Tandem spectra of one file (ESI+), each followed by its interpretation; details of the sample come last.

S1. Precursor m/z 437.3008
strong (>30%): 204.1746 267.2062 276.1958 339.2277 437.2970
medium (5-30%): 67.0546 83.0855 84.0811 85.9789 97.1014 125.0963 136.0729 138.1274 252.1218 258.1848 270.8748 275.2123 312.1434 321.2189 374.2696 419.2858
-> Tentative formulas, best first: C24H41N2O5+ 0.53. If C24H41N2O5+: peaks explained: 374.2696 C23H36NO3+, 339.2277 C18H31N2O4+, 276.1958 C17H26NO2+, 275.2123 C17H27N2O+, 267.2062 C15H27N2O2+, 258.1848 C17H24NO+, 204.1746 C14H22N+, 138.1274 C9H16N+, 125.0963 C8H13O+, 97.1014 C7H13+, 84.0811 C5H10N+, 83.0855 C6H11+, 67.0546 C5H7+. Observed at 253 s.

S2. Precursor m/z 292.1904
strong (>30%): 123.0440 [C7H7O2+] 153.1275 [C10H17O+] 170.1540 [C10H20NO+]
medium (5-30%): 69.0702 [C5H9+] 81.0701 [C6H9+] 97.0649 [C6H9O+] 107.0856 [C8H11+] 114.0913 [C6H12NO+] 135.1167 [C10H15+] 292.1912 [C17H26NO3+ (precursor)]
weak (<5%): 57.0704 71.9413 86.0603 93.0702 95.0856 [C7H11+] 100.0756 [C5H10NO+] 109.1011 [C8H13+] 111.0800 111.1168 [C8H15+] 126.0910 133.1017 145.8514 182.1541 [C11H20NO+] 224.2123
-> [M+H]+ of C17H25NO3; best candidate, uncertain: N-[(3,4-dihydroxyphenyl)methyl]-8-methylnon-6-enamide, CC(C)C=CCCCCC(=O)NCc1ccc(O)c(O)c1. Confidence 0.61. Observed at 260 s.
Chance of each structure for C17H25NO3 [M+H]+: N-[(3,4-dihydroxyphenyl)methyl]-8-methylnon-6-enamide, CC(C)C=CCCCCC(=O)NCc1ccc(O)c(O)c1: 0.61; something else: 0.39

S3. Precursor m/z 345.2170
strong (>30%): 284.2002 [C19H26NO+] 285.1960 [C18H25N2O+] 345.2162 [C20H29N2O3+ (precursor)]
medium (5-30%): 146.0603 [C9H8NO+] 147.0551 [C8H7N2O+] 161.0709 [C9H9N2O+] 180.1012 [C10H14NO2+] 205.0600 [C10H9N2O3+] 206.0687 [C10H10N2O3+•] 219.0763 [C11H11N2O3+]
weak (<5%): 123.0559 [C6H7N2O+] 142.8418 162.0546 [C9H8NO2+] 269.1080
-> Likely formula C20H28N2O3 ([M+H]+, ion C20H29N2O3+). Confidence 0.84. Observed at 262 s.

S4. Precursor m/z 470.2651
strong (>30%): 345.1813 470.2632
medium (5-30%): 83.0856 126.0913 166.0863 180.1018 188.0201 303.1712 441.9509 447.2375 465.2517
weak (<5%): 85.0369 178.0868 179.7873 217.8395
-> Tentative formulas, best first: C26H36N3O5+ 0.16. Fragments with one fitting formula: 126.0913 C7H12NO+, 83.0856 C6H11+. Observed at 264 s.

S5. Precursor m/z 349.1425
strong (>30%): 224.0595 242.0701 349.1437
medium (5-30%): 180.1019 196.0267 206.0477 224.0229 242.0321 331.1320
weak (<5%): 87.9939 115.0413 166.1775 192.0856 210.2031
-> Tentative formulas, best first: C14H25N2O6S+ 0.68. Top candidate: [M+H]+ of C14H24N2O6S. If C14H25N2O6S+: fragment formulas: 331.1320 C14H23N2O5S+, 242.0701 C7H16NO6S+, 224.0595 C7H14NO5S+, 224.0229 C6H10NO6S+, 206.0477 C7H12NO4S+, 196.0267 C5H10NO5S+, 180.1019 C10H14NO2+. Neutral losses: H2O to 331.1320. Observed at 265 s.

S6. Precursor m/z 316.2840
strong (>30%): 87.0440 [C4H7O2+] 256.2638 [C16H34NO+] 316.2848 [C18H38NO3+ (precursor)]
medium (5-30%): 57.0703 [C4H9+] 88.0757 [C4H10NO+] 102.0915 [C5H12NO+] 238.7874 272.0561
weak (<5%): 70.0652 [C4H8N+] 100.9027
-> Tentatively 2-[dodecyl(2-hydroxyethyl)amino]ethyl acetate, CCCCCCCCCCCCN(CCO)CCOC(C)=O or a related isomer (C18H37NO3, [M+H]+). Confidence 0.58. Observed at 272 s.
Chance of each structure for C18H37NO3 [M+H]+: 2-[dodecyl(2-hydroxyethyl)amino]ethyl acetate, CCCCCCCCCCCCN(CCO)CCOC(C)=O: 0.58; something else: 0.42

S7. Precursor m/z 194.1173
strong (>30%): 135.0440 [C8H7O2+] 194.1175 [C11H16NO2+ (precursor)]
medium (5-30%): 58.0656 [C3H8N+]
weak (<5%): 58.9607 107.0488 [C7H7O+] 111.9681 189.0428
-> [M]+ of C11H16NO2; best candidate, uncertain: (4-carboxyphenyl)methyl-trimethylazanium, C[N+](C)(C)Cc1ccc(C(=O)O)cc1. Confidence 0.58. Observed at 273 s.
Chance of each structure for C11H16NO2 [M]+: (4-carboxyphenyl)methyl-trimethylazanium, C[N+](C)(C)Cc1ccc(C(=O)O)cc1: 0.58; (3-carboxyphenyl)methyl-trimethylazanium, C[N+](C)(C)Cc1cccc(C(=O)O)c1: 0.06; something else: 0.36

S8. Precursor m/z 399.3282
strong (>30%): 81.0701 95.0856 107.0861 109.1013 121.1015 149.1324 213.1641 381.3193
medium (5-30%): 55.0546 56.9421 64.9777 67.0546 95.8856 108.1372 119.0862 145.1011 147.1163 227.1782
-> Tentative formulas, best first: C24H47O2S+ 0.49. Fragments with one fitting formula: 149.1324 C11H17+, 147.1163 C11H15+, 145.1011 C11H13+, 121.1015 C9H13+, 119.0862 C9H11+, 109.1013 C8H13+, 107.0861 C8H11+, 95.0856 C7H11+, 81.0701 C6H9+, 67.0546 C5H7+, 55.0546 C4H7+. Observed at 274 s.

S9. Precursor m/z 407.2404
strong (>30%): 347.2196 [C19H32NaO4+] 407.2408 [C21H36NaO6+ (precursor)]
medium (5-30%): 141.0660
weak (<5%): 143.9719 180.0668
-> Best ion formula, uncertain: C21H36NaO6+. Confidence 0.68. Observed at 281 s.

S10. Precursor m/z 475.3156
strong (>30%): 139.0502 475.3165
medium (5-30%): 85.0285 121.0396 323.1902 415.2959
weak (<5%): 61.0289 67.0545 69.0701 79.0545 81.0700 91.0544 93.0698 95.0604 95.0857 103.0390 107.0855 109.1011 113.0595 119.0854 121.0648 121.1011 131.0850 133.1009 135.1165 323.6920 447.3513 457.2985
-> Tentative formulas, best first: C27H43N2O5+ 0.53. If C27H43N2O5+: fragments: 415.2959 C25H39N2O3+, 139.0502 C6H7N2O2+, 121.0396 C6H5N2O+, 95.0857 C7H11+, 85.0285 C4H5O2+. Observed at 282 s.

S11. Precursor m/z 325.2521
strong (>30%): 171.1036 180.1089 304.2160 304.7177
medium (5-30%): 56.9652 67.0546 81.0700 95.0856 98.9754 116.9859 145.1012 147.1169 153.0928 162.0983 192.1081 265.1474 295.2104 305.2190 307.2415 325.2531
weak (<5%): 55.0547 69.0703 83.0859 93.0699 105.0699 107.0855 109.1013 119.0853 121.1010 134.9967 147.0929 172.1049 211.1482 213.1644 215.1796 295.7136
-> The ion is C23H33O+. This scan alone may not settle the call. Much of the strong signal is not assigned to this ion. Observed at 283 s.

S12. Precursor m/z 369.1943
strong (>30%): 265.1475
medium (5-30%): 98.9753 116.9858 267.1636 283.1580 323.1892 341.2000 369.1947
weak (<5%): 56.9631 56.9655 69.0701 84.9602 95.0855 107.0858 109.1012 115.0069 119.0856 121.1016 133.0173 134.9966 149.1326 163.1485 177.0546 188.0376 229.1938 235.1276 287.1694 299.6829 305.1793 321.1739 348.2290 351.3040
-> Probably not a sample metabolite as such: calcium adduct ion, CaC18H33O5+. Confidence 0.71. Observed at 286 s.

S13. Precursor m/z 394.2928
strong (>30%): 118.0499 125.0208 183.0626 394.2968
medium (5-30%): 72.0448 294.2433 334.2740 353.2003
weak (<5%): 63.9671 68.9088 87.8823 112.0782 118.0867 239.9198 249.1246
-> Tentative formulas, best first: C21H41NNaO4+ 0.09. Fragments with one fitting formula: 118.0499 C4H8NO3+, 72.0448 C3H6NO+. Observed at 286 s.

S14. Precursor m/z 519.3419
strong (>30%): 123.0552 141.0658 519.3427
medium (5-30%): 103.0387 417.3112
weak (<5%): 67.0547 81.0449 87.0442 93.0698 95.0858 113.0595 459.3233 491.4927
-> Tentative formulas, best first: C29H47N2O6+ 0.67. If C29H47N2O6+: fragments: 417.3112 C25H41N2O3+, 141.0658 C6H9N2O2+, 123.0552 C6H7N2O+, 103.0387 C4H7O3+. Observed at 288 s.

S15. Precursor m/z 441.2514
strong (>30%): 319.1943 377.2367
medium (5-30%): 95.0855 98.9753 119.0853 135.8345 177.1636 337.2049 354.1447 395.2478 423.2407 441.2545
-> Tentative formulas, best first: C20H43O6P2+ 0.57. Top candidate: [M+H]+ of C20H42O6P2. If C20H43O6P2+: assigned ions: 423.2407 C20H41O5P2+, 395.2478 C19H41O4P2+, 377.2367 C19H39O3P2+, 337.2049 C16H35O3P2+, 177.1636 C13H21+, 119.0853 C9H11+, 95.0855 C7H11+. Neutral losses: H2O to 423.2407, CH2O2 + H2O to 377.2367. Observed at 289 s.

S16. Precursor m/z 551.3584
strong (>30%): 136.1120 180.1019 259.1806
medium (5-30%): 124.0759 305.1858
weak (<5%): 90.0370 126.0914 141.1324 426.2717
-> Tentative formulas, best first: C32H47N4O4+ 0.34. Fragments with one fitting formula: 136.1120 C9H14N+, 124.0759 C7H10NO+. Observed at 289 s.

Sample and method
Sample origin: Homo sapiens
MS platform: Q Exactive
Study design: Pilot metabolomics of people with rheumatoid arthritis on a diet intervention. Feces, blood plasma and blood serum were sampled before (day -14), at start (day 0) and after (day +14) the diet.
Material: feces
Clinical group: rheumatoid arthritis
Treatment: Rox diet
Time: 14 days after diet start
Study: Pilot Data - Human Rheumatoid arthritis
